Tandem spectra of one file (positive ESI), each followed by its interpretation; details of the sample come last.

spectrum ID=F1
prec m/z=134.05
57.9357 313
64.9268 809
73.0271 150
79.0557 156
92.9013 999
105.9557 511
Reads as inorganic or metal-containing ion. Retention 13.9 min.

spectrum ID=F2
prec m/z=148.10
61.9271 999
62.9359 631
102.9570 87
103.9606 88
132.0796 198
Reads as inorganic or metal-containing ion. A better scan would help confirm this. Retention 13.9 min.

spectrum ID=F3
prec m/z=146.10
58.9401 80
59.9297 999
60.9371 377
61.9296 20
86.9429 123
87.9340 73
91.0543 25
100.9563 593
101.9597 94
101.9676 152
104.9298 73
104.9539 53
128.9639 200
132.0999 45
Reads as inorganic or metal-containing ion. Retention 13.9 min.

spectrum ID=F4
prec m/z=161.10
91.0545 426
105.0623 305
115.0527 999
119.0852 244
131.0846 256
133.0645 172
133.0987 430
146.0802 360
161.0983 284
No confident formula. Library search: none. Retention 13.9 min.

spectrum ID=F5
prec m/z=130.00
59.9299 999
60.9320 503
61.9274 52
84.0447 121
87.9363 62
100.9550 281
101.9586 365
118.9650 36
Reads as inorganic or metal-containing ion. Retention 13.9 min.

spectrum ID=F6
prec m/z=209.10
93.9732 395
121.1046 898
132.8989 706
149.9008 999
Reads as inorganic or metal-containing ion. A better scan would help confirm this. Retention 13.9 min.

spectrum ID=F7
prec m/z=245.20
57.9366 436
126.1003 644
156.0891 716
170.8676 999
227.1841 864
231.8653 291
Reads as inorganic or metal-containing ion. A better scan would help confirm this. Retention 13.9 min.

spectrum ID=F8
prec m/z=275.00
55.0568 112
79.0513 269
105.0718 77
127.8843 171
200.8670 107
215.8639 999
Reads as inorganic or metal-containing ion. Retention 13.9 min.

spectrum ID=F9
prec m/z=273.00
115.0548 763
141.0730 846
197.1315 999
Reads as inorganic or metal-containing ion. A better scan would help confirm this. Retention 13.9 min.

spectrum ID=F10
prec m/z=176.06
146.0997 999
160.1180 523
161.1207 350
Reads as inorganic or metal-containing ion. A better scan would help confirm this. Retention 13.9 min.

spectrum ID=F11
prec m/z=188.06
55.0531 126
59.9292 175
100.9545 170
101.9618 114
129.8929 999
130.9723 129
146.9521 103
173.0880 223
Reads as inorganic or metal-containing ion. A better scan would help confirm this. Retention 13.9 min.

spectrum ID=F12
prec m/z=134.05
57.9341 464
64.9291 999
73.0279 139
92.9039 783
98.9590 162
Reads as inorganic or metal-containing ion. Retention 13.9 min.

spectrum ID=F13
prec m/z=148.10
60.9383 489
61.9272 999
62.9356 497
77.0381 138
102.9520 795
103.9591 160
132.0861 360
Reads as inorganic or metal-containing ion. Retention 13.9 min.

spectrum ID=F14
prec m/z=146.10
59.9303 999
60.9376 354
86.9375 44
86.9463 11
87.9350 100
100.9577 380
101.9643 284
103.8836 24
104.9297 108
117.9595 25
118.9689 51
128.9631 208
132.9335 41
Reads as inorganic or metal-containing ion. Retention 13.9 min.

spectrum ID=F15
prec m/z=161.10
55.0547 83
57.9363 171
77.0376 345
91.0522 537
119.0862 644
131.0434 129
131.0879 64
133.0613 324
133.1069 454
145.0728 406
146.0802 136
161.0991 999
No confident formula. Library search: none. Retention 13.9 min.

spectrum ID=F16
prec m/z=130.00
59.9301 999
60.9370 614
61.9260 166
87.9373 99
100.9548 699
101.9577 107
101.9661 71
Reads as inorganic or metal-containing ion. Retention 13.9 min.

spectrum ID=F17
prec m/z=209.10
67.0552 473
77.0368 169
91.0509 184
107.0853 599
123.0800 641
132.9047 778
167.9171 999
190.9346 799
Reads as inorganic or metal-containing ion. A better scan would help confirm this. Retention 13.9 min.

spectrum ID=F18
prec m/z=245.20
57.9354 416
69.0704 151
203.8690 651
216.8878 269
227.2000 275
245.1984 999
Reads as inorganic or metal-containing ion. A better scan would help confirm this. Retention 13.9 min.

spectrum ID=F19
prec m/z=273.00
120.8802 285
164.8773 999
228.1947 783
Reads as inorganic or metal-containing ion. A better scan would help confirm this. Retention 13.9 min.

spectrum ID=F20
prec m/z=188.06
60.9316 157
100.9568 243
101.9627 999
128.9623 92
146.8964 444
Reads as inorganic or metal-containing ion. A better scan would help confirm this. Retention 13.9 min.

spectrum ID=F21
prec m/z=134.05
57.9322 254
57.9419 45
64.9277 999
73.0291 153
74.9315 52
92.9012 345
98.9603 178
Reads as inorganic or metal-containing ion. Retention 14.0 min.

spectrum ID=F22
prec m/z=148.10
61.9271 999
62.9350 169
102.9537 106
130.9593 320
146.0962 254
Reads as inorganic or metal-containing ion. A better scan would help confirm this. Retention 14.0 min.

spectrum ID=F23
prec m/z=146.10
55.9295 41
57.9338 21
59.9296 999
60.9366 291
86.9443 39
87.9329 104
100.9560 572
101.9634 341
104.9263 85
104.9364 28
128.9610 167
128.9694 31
Reads as inorganic or metal-containing ion. Retention 14.0 min.

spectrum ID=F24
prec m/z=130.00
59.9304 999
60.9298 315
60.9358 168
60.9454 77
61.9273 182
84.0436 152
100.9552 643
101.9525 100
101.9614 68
Reads as inorganic or metal-containing ion. Retention 14.0 min.

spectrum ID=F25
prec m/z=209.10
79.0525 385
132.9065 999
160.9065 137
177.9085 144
Reads as inorganic or metal-containing ion. A better scan would help confirm this. Retention 14.0 min.

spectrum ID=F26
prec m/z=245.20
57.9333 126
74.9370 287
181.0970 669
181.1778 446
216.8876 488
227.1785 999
Reads as inorganic or metal-containing ion. A better scan would help confirm this. Retention 14.0 min.

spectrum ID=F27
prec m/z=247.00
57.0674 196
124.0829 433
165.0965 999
Reads as inorganic or metal-containing ion. A better scan would help confirm this. Retention 14.0 min.

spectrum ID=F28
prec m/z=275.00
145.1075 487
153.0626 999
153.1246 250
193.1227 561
Reads as inorganic or metal-containing ion. A better scan would help confirm this. Retention 14.0 min.

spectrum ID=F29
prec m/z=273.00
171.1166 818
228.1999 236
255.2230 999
Reads as inorganic or metal-containing ion. A better scan would help confirm this. Retention 14.0 min.

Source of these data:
MS platform: ABI Sciex 5600 TripleTOF
Study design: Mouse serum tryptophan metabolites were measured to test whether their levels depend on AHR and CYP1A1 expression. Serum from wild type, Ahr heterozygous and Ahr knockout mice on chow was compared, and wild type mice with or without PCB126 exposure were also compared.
Run details: run type: standard; chromatography: Reversed phase; ACQUITY UPLC BEH C18 (100 x 2.1mm,1.7um); material: Blood (serum)
Dataset: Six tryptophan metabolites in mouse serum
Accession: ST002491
